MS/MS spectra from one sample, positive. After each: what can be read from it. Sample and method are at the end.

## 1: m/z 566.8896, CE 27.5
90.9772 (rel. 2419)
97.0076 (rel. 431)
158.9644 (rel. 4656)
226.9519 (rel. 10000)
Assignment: Likely inorganic or metal-containing ion. Elutes at 558 s.

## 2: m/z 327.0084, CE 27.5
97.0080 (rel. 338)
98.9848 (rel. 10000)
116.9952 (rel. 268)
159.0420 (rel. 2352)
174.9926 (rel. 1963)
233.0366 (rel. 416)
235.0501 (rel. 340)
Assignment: Tentative composition C9H19Cl3O4P+. Elutes at 566 s.

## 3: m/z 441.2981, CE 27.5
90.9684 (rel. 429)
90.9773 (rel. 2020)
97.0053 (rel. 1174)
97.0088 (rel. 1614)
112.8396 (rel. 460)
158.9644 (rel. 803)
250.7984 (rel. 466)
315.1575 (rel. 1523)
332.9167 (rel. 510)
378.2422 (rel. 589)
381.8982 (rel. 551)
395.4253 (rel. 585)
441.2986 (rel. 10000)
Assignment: The ion is C26H42NaO4+. This scan alone may not settle the call. Elutes at 557 s.

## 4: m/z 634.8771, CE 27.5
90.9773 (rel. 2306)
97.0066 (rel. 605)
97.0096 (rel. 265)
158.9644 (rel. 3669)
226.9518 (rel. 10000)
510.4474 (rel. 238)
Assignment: Likely inorganic or metal-containing ion. Elutes at 557 s.

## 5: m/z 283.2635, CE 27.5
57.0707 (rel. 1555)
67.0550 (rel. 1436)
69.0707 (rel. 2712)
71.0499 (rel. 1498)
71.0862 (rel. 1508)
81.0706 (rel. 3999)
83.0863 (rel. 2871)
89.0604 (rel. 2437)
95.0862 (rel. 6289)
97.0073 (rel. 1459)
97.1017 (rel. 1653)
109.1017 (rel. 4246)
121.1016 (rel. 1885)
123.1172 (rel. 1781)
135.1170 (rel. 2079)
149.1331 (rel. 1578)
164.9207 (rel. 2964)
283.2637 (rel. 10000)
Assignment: Ion C18H35O2+, likely [M+H]+ of C18H34O2; structure open. Elutes at 564 s.
Peaks: 57.0707: C4H9+; 67.0550: C5H7+; 69.0707: C5H9+; 71.0499: C4H7O+; 71.0862: C5H11+; 81.0706: C6H9+; 83.0863: C6H11+; 95.0862: C7H11+; 97.1017: C7H13+; 109.1017: C8H13+; 121.1016: C9H13+; 123.1172: C9H15+; 135.1170: C10H15+; 149.1331: C11H17+; 283.2637: precursor

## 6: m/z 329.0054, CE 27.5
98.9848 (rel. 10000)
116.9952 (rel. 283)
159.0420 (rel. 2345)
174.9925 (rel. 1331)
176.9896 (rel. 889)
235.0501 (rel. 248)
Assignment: Tentative composition C9H19Cl3O4P+. The selected precursor is its M+2 isotope peak. Elutes at 566 s.

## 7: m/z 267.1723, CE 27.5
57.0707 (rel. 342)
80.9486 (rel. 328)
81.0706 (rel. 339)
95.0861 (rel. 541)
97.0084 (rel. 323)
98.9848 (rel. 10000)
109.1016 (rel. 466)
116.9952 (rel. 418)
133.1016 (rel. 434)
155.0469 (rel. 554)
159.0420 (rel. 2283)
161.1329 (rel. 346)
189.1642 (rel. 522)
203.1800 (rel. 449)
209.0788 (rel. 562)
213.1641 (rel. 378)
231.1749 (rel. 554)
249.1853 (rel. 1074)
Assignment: [M+H]+ of C12H27O4P; probably Tributyl phosphate, CCCCOP(=O)(OCCCC)OCCCC or a near isomer. Class: Organic phosphoric acids and derivatives. The spectrum may be mixed. Elutes at 565 s.
Peaks: 95.0861: C7H11+; 98.9848: H4O4P+; 109.1016: C8H13+; 133.1016: C10H13+; 155.0469: C4H12O4P+
Possible structures for C12H27O4P [M+H]+ (probability): Tributyl phosphate, CCCCOP(=O)(OCCCC)OCCCC (38%); Triisobutyl phosphate, CC(C)COP(=O)(OCC(C)C)OCC(C)C (4%); something else (58%)

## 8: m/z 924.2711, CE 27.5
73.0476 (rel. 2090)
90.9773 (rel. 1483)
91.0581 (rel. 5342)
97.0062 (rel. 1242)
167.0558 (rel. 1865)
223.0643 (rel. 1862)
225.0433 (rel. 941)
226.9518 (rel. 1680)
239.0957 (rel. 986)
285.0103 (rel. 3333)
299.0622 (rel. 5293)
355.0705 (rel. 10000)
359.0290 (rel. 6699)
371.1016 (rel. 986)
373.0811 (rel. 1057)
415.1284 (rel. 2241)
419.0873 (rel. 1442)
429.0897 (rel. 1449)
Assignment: Likely siloxane background ion. Elutes at 554 s.

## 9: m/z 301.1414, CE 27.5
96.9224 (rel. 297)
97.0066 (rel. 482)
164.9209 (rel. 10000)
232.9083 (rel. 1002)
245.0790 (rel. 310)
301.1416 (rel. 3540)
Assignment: The ion is C16H22NaO4+. This ion alone may not settle the call. Some main peaks are unassigned, so the spectrum may be mixed. Elutes at 561 s.

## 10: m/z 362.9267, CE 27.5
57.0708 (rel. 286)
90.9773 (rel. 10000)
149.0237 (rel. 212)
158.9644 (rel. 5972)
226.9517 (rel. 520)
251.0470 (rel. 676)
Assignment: Likely salt cluster ion: C5H5O10Na6+. Elutes at 561 s.

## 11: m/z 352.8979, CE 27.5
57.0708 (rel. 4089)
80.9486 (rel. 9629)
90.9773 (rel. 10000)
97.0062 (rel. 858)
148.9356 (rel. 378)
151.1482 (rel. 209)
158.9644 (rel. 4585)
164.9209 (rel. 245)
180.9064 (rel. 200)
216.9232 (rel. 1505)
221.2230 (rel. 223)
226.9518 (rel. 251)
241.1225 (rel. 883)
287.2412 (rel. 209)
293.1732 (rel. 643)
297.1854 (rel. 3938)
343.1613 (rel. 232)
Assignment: Likely inorganic or metal-containing ion. Elutes at 567 s.

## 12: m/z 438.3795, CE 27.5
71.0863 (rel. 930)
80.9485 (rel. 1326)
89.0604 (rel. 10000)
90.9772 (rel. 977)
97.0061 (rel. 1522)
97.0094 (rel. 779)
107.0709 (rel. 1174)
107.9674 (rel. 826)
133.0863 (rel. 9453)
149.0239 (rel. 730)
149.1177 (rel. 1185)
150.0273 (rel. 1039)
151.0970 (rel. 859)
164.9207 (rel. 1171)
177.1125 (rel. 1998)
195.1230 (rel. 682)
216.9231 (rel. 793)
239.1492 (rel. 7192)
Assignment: Ion C23H52NO6+, likely [M+NH4]+ of C23H48O6; structure open. Class: Organooxygen compounds. Elutes at 559 s.
Peaks: 71.0863: C5H11+; 107.0709: C4H11O3+; 149.1177: C7H17O3+; 151.0970: C6H15O4+; 195.1230: C8H19O5+; 239.1492: C10H23O6+
Possible structures for C23H48O6 [M+NH4]+ (probability): 2-[2-[2-[2-(2-tridecoxyethoxy)ethoxy]ethoxy]ethoxy]ethanol, CCCCCCCCCCCCCOCCOCCOCCOCCOCCO (13%); CCCCCCCCCCCC(C)OCCOCCOCCOCCOCCO (in silico) (8%); CCCCCCCC(CCCCC)OCCOCCOCCOCCOCCO (3%); something else (76%)

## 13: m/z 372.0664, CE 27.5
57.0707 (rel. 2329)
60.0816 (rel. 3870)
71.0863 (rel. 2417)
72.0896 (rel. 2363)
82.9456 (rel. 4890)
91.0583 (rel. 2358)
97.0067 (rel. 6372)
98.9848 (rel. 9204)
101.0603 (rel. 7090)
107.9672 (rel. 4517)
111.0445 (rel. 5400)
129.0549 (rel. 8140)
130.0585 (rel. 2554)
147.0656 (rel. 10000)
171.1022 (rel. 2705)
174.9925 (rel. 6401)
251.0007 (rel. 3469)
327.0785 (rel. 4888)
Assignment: Small ions: 171.1022 C9H15O3+, 147.0656 C6H11O4+, 129.0549 C6H9O3+, 111.0445 C6H7O2+, 101.0603 C5H9O2+. The spectrum may be mixed. Elutes at 559 s.

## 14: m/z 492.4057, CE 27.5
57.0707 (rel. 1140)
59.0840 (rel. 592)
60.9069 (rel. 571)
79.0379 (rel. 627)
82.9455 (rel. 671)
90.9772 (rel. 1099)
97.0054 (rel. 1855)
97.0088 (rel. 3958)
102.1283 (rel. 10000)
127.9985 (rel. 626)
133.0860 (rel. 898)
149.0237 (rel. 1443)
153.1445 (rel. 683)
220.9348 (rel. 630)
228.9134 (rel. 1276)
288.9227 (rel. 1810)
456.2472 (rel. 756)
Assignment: Tentative composition C30H54NO4+. Elutes at 557 s.
Peaks: 57.0707: C4H9+; 149.0237: C8H5O3+

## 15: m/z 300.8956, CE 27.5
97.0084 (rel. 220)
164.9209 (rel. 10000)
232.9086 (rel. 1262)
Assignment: Likely inorganic or metal-containing ion. The spectrum may be mixed. Elutes at 554 s.

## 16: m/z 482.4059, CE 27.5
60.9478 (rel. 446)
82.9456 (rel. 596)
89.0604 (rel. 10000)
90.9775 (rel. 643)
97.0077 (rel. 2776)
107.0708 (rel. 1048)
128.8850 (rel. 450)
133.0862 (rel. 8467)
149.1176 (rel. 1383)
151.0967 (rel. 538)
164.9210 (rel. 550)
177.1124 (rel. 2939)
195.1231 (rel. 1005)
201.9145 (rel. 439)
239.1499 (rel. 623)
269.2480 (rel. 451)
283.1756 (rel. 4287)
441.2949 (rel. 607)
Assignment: Ion C25H56NO7+, likely [M+NH4]+ of C25H52O7; structure open. Class: Organooxygen compounds. Elutes at 567 s.
Peaks: 107.0708: C4H11O3+; 149.1176: C7H17O3+; 151.0967: C6H15O4+; 195.1231: C8H19O5+; 239.1499: C10H23O6+; 283.1756: C12H27O7+
Possible structures for C25H52O7 [M+NH4]+ (probability): CCCCCCCCCCCCCOCCOCCOCCOCCOCCOCCO (27%); CCCCCCCCCCCC(C)OCCOCCOCCOCCOCCOCCO (in silico) (8%); something else (65%)

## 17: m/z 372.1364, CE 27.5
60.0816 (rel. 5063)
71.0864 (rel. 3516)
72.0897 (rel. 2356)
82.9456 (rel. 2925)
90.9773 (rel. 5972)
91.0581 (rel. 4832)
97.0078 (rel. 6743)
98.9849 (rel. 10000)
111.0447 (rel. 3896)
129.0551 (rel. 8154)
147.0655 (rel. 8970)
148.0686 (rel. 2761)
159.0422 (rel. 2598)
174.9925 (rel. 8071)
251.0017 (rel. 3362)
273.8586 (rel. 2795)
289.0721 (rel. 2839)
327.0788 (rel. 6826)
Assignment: Precursor loses C2H7N to 327.0788. Small ions: 147.0655 C6H11O4+, 129.0551 C6H9O3+, 111.0447 C6H7O2+. Candidate ion formulas, none certain: C20H23NO4P+ (42% of fragment height). The spectrum may be mixed. Elutes at 555 s.

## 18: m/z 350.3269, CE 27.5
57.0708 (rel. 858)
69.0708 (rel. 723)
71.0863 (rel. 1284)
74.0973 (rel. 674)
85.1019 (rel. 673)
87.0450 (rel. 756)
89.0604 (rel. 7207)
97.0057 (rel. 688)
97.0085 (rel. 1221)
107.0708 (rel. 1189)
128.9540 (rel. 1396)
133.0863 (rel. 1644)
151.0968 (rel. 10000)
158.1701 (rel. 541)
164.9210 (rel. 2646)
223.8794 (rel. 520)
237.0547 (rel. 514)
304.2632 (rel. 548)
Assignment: Ion C19H44NO4+, likely [M+NH4]+ of C19H40O4; structure open. Class: Organooxygen compounds. Elutes at 560 s.
Peaks: 57.0708: C4H9+; 69.0708: C5H9+; 71.0863: C5H11+; 85.1019: C6H13+; 87.0450: C4H7O2+; 107.0708: C4H11O3+; 151.0968: C6H15O4+
Possible structures for C19H40O4 [M+NH4]+ (probability): 2-[2-(2-tridecoxyethoxy)ethoxy]ethanol, CCCCCCCCCCCCCOCCOCCOCCO (49%); 2-[2-(2-tridecan-2-yloxyethoxy)ethoxy]ethanol, CCCCCCCCCCCC(C)OCCOCCOCCO (5%); something else (46%)

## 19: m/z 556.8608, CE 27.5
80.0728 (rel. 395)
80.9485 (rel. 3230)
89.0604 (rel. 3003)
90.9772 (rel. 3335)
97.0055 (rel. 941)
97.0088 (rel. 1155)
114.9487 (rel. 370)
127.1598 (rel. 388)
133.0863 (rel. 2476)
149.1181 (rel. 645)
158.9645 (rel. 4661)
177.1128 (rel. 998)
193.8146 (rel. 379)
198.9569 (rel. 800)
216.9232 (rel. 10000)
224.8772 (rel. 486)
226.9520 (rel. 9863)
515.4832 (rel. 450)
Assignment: Likely inorganic or metal-containing ion. Elutes at 556 s.

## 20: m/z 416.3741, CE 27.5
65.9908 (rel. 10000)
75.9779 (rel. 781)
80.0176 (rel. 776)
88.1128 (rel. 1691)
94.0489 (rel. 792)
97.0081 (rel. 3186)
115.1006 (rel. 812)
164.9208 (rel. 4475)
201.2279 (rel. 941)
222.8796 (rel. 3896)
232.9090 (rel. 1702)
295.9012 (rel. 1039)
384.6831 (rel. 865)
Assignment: Tentative composition C24H50NO4+. This scan alone may not settle the call. Some main peaks are unassigned, so the spectrum may be mixed. Elutes at 559 s.

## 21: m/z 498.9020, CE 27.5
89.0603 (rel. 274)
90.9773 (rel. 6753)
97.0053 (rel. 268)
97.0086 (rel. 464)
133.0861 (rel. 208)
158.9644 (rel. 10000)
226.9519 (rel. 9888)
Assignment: Likely salt cluster ion: C7H3O10F6Na6+. Elutes at 561 s.

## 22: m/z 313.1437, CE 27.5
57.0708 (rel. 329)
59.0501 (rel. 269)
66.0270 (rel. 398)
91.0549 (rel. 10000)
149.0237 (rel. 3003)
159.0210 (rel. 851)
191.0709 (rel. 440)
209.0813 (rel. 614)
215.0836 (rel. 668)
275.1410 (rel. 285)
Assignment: [M+H]+ of C19H20O4; probably Benzyl butyl phthalate, CCCCOC(=O)c1ccccc1C(=O)OCc1ccccc1 or a near isomer. Class: Benzene and substituted derivatives. Elutes at 561 s.
Peaks: 91.0549: C7H7+; 149.0237: C8H5O3+; 191.0709: C11H11O3+; 209.0813: C11H13O4+
Possible structures for C19H20O4 [M+H]+ (probability): Benzyl butyl phthalate, CCCCOC(=O)c1ccccc1C(=O)OCc1ccccc1 (83%); something else (17%)

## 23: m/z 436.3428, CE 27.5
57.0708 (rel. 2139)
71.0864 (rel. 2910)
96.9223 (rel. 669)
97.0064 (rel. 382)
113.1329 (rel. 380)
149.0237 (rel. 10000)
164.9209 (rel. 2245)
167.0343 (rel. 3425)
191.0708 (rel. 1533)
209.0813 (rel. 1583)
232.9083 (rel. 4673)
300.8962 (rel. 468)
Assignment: Tentatively Diisononyl phthalate, CC(C)CCCCCCOC(=O)c1ccccc1C(=O)OCCCCCCC(C)C or a related isomer (C26H42O4, [M+NH4]+). Class: Benzene and substituted derivatives. Elutes at 558 s.
Peaks: 57.0708: C4H9+; 71.0864: C5H11+; 149.0237: C8H5O3+; 167.0343: C8H7O4+; 191.0708: C11H11O3+; 209.0813: C11H13O4+
Possible structures for C26H42O4 [M+NH4]+ (probability): Diisononyl phthalate, CC(C)CCCCCCOC(=O)c1ccccc1C(=O)OCCCCCCC(C)C (27%); 3-O-pentadecyl 1-O-propyl benzene-1,3-dicarboxylate, CCCCCCCCCCCCCCCOC(=O)c1cccc(C(=O)OCCC)c1 (3%); Dinonyl phthalate, CCCCCCCCCOC(=O)c1ccccc1C(=O)OCCCCCCCCC (3%); Octyl decyl phthalate, CCCCCCCCCCOC(=O)c1ccccc1C(=O)OCCCCCCCC (3%); something else (64%)

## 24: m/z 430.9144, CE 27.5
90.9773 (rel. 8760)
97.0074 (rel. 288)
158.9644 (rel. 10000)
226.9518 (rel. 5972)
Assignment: Likely salt cluster ion: C6H6O12Na7+. Elutes at 566 s.

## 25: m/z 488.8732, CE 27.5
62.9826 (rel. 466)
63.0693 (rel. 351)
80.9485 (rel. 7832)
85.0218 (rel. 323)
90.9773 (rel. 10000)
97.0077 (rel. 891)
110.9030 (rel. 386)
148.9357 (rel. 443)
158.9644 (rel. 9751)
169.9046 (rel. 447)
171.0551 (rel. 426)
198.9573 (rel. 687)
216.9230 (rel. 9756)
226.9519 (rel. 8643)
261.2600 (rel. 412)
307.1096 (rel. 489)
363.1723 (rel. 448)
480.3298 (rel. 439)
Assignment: Likely inorganic or metal-containing ion. Elutes at 564 s.

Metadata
Species: Homo sapiens
Instrument: Thermo Q Exactive Orbitrap
Time: day 12
Method: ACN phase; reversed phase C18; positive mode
Extract: ACN phase
Strain: TERT-hWA
Material: Adipocyte spheroids
Treatment: adipogenic differentiation cocktail
Title: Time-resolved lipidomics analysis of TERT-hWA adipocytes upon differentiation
